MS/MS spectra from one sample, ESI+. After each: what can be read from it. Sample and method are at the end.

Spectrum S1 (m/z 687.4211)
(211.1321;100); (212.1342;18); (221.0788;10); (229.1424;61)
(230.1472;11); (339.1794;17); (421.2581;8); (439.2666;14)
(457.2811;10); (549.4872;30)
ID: Ion formula probably C36H61O12+. The selected precursor is its M+2 isotope peak. It comes off at 478 s.

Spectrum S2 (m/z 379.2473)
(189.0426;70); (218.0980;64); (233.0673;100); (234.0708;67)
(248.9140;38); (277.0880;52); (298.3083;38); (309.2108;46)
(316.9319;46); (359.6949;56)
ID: Ion formula probably C22H35O5+. Much of the strong signal is not assigned to this ion. It comes off at 215 s.

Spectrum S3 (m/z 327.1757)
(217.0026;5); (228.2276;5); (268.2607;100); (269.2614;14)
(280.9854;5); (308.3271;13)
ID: Ion formula probably C24H23O+. Possibly formed in the source. Much of the strong signal is not assigned to this ion. It comes off at 369 s.

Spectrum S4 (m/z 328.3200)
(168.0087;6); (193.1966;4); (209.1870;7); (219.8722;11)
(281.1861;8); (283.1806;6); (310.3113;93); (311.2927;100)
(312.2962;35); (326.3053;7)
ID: [M+H]+ of C20H41NO2; a weak lead is NAE 18:0, CCCCCCCCCCCCCCCCCC(=O)NCCO or something close to it. A better scan would help confirm this. It comes off at 494 s.
Candidates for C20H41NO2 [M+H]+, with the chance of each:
  NAE 18:0, CCCCCCCCCCCCCCCCCC(=O)NCCO 21%
  none of these 79%
Fragment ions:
  310.3113: C20H40NO+
  311.2927: C20H39O2+

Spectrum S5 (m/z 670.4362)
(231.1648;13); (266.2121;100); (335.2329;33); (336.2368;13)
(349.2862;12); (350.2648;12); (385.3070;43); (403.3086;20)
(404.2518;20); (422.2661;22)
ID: Ion formula probably C33H60N5O9+. A better scan would help confirm this. It comes off at 379 s.
Candidates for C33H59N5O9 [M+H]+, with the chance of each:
  Stephensiolide I, CCCCCCCCCCCC(=O)NC1C(=O)NC(CO)C(=O)NC(CO)C(=O)NC(C(C)C)C(=O)NC(C(C)CC)C(=O)OC1C 24%
  none of these 76%
Fragment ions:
  266.2121: C16H28NO2+
  335.2329: C19H31N2O3+
  349.2862: C21H37N2O2+
  350.2648: C16H36N3O5+
  385.3070: C21H41N2O4+
  403.3086: C25H41NO3+•

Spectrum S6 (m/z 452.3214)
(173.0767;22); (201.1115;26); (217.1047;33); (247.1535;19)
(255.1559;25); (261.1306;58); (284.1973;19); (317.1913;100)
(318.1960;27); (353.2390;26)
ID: Ion formula probably C22H46NO8+. Much of the strong signal is not assigned to this ion. It comes off at 402 s.

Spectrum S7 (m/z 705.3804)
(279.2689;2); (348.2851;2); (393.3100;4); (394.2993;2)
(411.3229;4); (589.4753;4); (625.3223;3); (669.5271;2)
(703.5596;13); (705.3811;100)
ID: Ion formula probably C36H58NaO12+. It comes off at 461 s.

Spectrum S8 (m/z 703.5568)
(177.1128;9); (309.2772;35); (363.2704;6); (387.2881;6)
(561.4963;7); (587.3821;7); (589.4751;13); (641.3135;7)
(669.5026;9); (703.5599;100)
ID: Ion formula probably C40H76N2NaO6+. Another ion of the same compound would help confirm this. It comes off at 455 s.

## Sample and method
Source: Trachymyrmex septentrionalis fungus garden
Instrument: maXis
Sample metadata: extract: dichloromethane/methanol; method: C18 reversed phase, ESI, maXis Q-TOF; material: fungus garden
Data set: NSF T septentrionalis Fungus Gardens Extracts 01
